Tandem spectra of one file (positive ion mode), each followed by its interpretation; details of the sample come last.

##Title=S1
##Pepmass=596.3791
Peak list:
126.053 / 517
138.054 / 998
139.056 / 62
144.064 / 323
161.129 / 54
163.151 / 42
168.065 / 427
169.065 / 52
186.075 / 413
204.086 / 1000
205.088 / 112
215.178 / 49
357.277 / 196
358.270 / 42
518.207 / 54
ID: Tentatively CC(=O)NC1C(OC2CC3C4CCC(C(C)CCC(=O)O)C4(C)CCC3C3(C)CCC(O)CC23)OC(CO)C(O)C1O or a related isomer (C32H53NO9, [M+H]+). Class: Steroids and steroid derivatives. (p = 0.52). Observed at 288 s.
Fragment ions: m/z 126.053 C6H8NO2+; m/z 138.054 C7H8NO2+; m/z 144.064 C6H10NO3+; m/z 168.065 C8H10NO3+; m/z 169.065 C12H9O+; m/z 186.075 C8H12NO4+; m/z 204.086 C8H14NO5+; m/z 215.178 C16H23+; m/z 357.277 C24H37O2+; m/z 358.270 C23H36NO2+
Candidates for C32H53NO9 [M+H]+, with the chance of each: CC(=O)NC1C(OC2CC3C4CCC(C(C)CCC(=O)O)C4(C)CCC3C3(C)CCC(O)CC23)OC(CO)C(O)C1O (0.11); CC(=O)NC1C(OC2CCC3(C)C(C2)CC(O)C2C3CCC3(C)C(C(C)CCC(=O)O)CCC23)OC(CO)C(O)C1O (0.08); CC(=O)NC1C(OC2CC3CC(O)CCC3(C)C3CCC4(C)C(C(C)CCC(=O)O)CCC4C23)OC(CO)C(O)C1O (0.05); CC(=O)NC1C(OC2CCC3(C)C(CCC4C3CC(O)C3(C)C(C(C)CCC(=O)O)CCC43)C2)OC(CO)C(O)C1O (0.05); CC(=O)NC1C(OC2CCC3(C)C(C2)C(O)CC2C4CCC(C(C)CCC(=O)O)C4(C)CCC23)OC(CO)C(O)C1O (0.04); none of these (0.67)

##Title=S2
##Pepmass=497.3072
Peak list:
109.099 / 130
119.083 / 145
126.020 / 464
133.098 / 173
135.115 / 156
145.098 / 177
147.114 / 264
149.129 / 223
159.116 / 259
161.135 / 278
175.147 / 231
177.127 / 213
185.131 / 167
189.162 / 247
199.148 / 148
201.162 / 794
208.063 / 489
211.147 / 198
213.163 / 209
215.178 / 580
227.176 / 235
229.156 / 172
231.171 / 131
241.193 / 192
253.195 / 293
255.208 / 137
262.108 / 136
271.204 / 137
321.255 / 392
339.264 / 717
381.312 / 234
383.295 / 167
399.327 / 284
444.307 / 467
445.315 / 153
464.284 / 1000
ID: Neutral losses: H3PO4 to 399.327. Fragments with one fitting formula: 159.116 C12H15+. No confident formula. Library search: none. Observed at 291 s.

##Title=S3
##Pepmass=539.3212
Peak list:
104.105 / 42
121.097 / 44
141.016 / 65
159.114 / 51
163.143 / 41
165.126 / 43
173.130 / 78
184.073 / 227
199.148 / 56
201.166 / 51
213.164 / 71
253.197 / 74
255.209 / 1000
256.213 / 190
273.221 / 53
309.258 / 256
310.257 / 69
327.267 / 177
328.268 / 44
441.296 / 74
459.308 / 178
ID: Tentative composition C29H47O9+. Class: Steroids and steroid derivatives. (p = 0.88). Observed at 296 s.
Fragment ions: m/z 141.016 C6H5O4+; m/z 159.114 C12H15+; m/z 165.126 C11H17O+; m/z 173.130 C13H17+; m/z 199.148 C15H19+; m/z 213.164 C16H21+; m/z 255.209 C19H27+; m/z 273.221 C19H29O+; m/z 309.258 C23H33+; m/z 327.267 C23H35O+; m/z 441.296 C28H41O4+ (CH6O5 lost); m/z 459.308 C28H43O5+ (CH4O4 lost)

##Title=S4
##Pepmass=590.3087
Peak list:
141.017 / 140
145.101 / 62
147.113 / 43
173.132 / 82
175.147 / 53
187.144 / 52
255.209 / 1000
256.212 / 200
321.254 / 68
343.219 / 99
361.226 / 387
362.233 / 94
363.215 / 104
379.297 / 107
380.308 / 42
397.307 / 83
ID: Fragments with one fitting formula: 173.132 C13H17+, 145.101 C11H13+. No confident formula. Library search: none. Observed at 308 s.

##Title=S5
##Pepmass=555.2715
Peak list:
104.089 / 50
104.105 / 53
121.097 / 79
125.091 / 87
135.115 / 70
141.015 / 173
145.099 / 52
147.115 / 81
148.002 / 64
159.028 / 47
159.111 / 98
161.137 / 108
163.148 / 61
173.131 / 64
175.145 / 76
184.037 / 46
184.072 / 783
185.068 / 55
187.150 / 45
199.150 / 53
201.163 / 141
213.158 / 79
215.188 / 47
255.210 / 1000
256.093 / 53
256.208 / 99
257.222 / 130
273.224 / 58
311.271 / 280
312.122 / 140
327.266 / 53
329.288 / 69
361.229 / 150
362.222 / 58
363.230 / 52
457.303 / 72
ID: Fragments with one fitting formula: 163.148 C12H19+, 161.137 C6H17N4O+. No confident formula. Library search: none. Observed at 308 s.

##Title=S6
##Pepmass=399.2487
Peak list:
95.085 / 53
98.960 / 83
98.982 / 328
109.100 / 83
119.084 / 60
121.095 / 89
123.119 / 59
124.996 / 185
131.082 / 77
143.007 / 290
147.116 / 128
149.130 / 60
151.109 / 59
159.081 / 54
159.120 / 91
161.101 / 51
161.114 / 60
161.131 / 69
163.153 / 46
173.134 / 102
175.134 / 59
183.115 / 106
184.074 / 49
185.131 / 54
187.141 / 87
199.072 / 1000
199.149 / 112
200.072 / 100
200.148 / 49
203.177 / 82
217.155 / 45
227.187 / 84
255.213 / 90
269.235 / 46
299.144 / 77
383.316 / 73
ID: Tentatively Tri(butoxyethyl)phosphate, CCCCOCCOP(=O)(OCCOCCCC)OCCOCCCC (C18H39O7P, [M+H]+). Class: Organic phosphoric acids and derivatives. (p = 0.58). Observed at 317 s.
Fragment ions: m/z 95.085 C7H11+; m/z 109.100 C8H13+; m/z 119.084 C9H11+; m/z 147.116 C11H15+; m/z 149.130 C11H17+; m/z 161.131 C12H17+; m/z 185.131 C14H17+; m/z 199.072 C6H16O5P+; m/z 203.177 C15H23+ (C3H17O7P lost)
Candidates for C18H39O7P [M+H]+, with the chance of each: Tri(butoxyethyl)phosphate, CCCCOCCOP(=O)(OCCOCCCC)OCCOCCCC (0.62); tris[1-(2-methylpropoxy)ethyl] phosphate, CC(C)COC(C)OP(=O)(OC(C)OCC(C)C)OC(C)OCC(C)C (0.11); none of these (0.27)

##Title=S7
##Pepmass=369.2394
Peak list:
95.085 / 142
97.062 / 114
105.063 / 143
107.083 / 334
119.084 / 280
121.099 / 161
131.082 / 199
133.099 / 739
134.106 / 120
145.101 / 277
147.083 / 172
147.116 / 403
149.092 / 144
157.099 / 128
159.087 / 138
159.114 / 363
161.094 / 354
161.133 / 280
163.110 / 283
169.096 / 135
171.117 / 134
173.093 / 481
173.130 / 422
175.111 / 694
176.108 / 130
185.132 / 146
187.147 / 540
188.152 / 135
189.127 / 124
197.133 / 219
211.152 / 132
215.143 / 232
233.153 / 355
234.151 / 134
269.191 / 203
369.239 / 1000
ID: Tentative composition C24H33O3+. This scan alone may not settle the call. (p = 0.53). Observed at 358 s.
Fragment ions: m/z 95.085 C7H11+; m/z 119.084 C9H11+; m/z 121.099 C9H13+; m/z 133.099 C10H13+; m/z 145.101 C11H13+; m/z 147.116 C11H15+; m/z 157.099 C12H13+; m/z 159.114 C12H15+; m/z 161.094 C11H13O+; m/z 163.110 C11H15O+; m/z 171.117 C13H15+ (C11H18O3 lost); m/z 173.130 C13H17+ (C11H16O3 lost); m/z 175.111 C12H15O+ (C12H18O2 lost); m/z 185.132 C14H17+ (C10H16O3 lost); m/z 187.147 C14H19+ (C10H14O3 lost); m/z 189.127 C13H17O+ (C11H16O2 lost); m/z 197.133 C15H17+ (C9H16O3 lost); m/z 215.143 C15H19O+ (C9H14O2 lost); m/z 233.153 C15H21O2+ (C9H12O lost); m/z 369.239 C24H33O3+ (precursor)
Candidates, with the chance of each: 3-Oxochola-1,4,6-trien-24-oic acid, CC(CCC(=O)O)C1CCC2C3C=CC4=CC(=O)C=CC4(C)C3CCC12C as [M+H]+ (0.08); 7alpha-Hydroxy-3-oxochola-1,4-dien-24-oic Acid, CC(CCC(=O)O)C1CCC2C3C(O)CC4=CC(=O)C=CC4(C)C3CCC12C as [M+H-H2O]+ (0.06); none of these (0.86)

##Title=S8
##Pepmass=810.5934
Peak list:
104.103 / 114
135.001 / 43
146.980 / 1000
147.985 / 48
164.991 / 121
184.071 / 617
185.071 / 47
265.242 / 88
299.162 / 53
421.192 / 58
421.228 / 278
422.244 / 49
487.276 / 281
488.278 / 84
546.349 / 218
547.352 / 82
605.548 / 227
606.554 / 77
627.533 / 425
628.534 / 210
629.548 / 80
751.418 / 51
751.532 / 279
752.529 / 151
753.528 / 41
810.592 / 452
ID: A weak lead: PC O-36:2;O, C44H86NO8P, [M+Na]+. (p = 0.60). Observed at 388 s.
Fragment ions: m/z 146.980 C2H5NaO4P+; m/z 164.991 C2H7NaO5P+

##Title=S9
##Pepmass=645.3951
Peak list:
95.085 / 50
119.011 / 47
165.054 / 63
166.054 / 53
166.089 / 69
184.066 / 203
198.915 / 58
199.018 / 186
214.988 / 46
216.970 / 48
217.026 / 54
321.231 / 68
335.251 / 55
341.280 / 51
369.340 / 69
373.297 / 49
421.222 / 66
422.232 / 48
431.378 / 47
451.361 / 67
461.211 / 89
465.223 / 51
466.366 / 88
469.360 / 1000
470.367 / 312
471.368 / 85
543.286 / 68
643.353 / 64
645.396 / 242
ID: C35H58NaO9+; most likely C35H58O9 as [M+Na]+. No structure assigned. This scan alone may not settle the call. (p = 0.89). Observed at 408 s.
Fragment ions: m/z 95.085 C7H11+; m/z 165.054 C9H9O3+; m/z 335.251 C19H36NaO3+; m/z 421.222 C23H33O7+; m/z 451.361 C24H51O7+ (C11H7NaO2 lost); m/z 461.211 C23H34NaO8+ (C12H24O lost); m/z 469.360 C29H50NaO3+ (C6H8O6 lost); m/z 543.286 C29H44NaO8+ (C6H14O lost); m/z 645.396 C35H58NaO9+ (precursor)

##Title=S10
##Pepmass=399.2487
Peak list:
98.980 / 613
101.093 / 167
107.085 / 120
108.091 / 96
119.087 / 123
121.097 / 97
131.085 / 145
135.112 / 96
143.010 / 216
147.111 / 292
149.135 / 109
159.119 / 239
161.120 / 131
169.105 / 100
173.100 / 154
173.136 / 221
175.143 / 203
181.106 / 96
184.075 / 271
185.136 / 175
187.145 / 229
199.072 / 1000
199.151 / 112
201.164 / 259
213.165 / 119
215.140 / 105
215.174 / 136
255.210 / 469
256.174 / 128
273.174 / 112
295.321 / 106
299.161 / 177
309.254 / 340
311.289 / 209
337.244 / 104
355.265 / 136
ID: Tentatively Tri(butoxyethyl)phosphate, CCCCOCCOP(=O)(OCCOCCCC)OCCOCCCC (C18H39O7P, [M+H]+). Observed at 417 s.

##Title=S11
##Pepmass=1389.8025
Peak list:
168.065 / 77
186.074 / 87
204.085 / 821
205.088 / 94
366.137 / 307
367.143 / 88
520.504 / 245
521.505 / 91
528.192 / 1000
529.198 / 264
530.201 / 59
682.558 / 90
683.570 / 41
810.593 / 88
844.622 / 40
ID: The ion is C66H121N2O28+. Some main peaks are unassigned, so the spectrum may be mixed. Observed at 472 s.

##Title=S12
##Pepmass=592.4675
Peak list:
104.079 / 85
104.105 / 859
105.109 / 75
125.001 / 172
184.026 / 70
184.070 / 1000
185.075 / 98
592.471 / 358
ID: The ion is C32H67NO6P+. (p = 1.00). Observed at 473 s.
Fragment ions: m/z 104.105 C5H14NO+; m/z 592.471 C32H67NO6P+ (precursor)

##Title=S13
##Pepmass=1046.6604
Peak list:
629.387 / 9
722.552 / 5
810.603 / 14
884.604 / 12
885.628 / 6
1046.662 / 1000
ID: Tentative composition C52H97NNaO18+. (p = 0.64). Observed at 491 s.
Candidates for C52H97NO18 [M+Na]+, with the chance of each: CCCCCCCCCCCCCC=CC(O)C(COC1OC(CO)C(OC2OC(CO)C(OC3OC(CO)C(O)C(O)C3O)C(O)C2O)C(O)C1O)NC(=O)CCCCCCCCCCCCCCC (0.23); iGb3Cer d18:0/16:1, CCCCCCCCCC=CCCCCC(=O)NC(COC1OC(CO)C(OC2OC(CO)C(O)C(OC3OC(CO)C(O)C(O)C3O)C2O)C(O)C1O)C(O)CCCCCCCCCCCCCCC (0.10); iGb3Cer d18:1/16:0, CCCCCCCCCCCCCC=CC(O)C(COC1OC(CO)C(OC2OC(CO)C(O)C(OC3OC(CO)C(O)C(O)C3O)C2O)C(O)C1O)NC(=O)CCCCCCCCCCCCCCC (0.07); CCCCCCCCCCCCCC=CC(O)C(COC1OC(COC2OC(COC3OC(CO)C(O)C(O)C3O)C(O)C(O)C2O)C(O)C(O)C1O)NC(=O)CCCCCCCCCCCCCCC (0.05); none of these (0.55)

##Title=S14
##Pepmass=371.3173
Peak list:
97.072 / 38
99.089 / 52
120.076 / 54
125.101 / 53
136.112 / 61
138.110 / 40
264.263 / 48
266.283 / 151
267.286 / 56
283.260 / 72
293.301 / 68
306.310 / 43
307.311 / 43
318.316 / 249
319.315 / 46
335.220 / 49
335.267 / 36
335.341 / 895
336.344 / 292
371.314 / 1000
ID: Neutral losses: HCl to 335.341. Fragments with one fitting formula: 136.112 C9H14N+. No confident formula. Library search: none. Observed at 512 s.

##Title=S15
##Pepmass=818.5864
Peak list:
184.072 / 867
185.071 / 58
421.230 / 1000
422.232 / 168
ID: A weak lead: PC 36:2;O2, C44H84NO10P, [M+H]+. This spectrum alone may not be enough to confirm it. (p = 0.53). Observed at 519 s.
Fragment ions: m/z 184.072 C5H15NO4P+

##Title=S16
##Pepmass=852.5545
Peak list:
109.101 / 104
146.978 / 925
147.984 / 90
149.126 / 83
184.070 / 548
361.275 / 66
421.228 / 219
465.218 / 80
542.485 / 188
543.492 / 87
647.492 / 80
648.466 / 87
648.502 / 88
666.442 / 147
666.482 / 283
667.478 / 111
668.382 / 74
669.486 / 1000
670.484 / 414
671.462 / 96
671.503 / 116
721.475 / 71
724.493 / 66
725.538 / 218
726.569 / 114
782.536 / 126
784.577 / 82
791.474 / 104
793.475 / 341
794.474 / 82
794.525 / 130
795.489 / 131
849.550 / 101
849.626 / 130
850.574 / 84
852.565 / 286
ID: Neutral losses: C3H9N to 793.475. Fragments with one fitting formula: 149.126 C6H17N2O2+, 109.101 C8H13+. No confident formula. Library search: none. Observed at 535 s.

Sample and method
Source given for the study: animalia
MS platform: maXis
Preparation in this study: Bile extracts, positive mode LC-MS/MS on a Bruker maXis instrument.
Method: positive mode LC-MS/MS, maXis
Material: bile
Data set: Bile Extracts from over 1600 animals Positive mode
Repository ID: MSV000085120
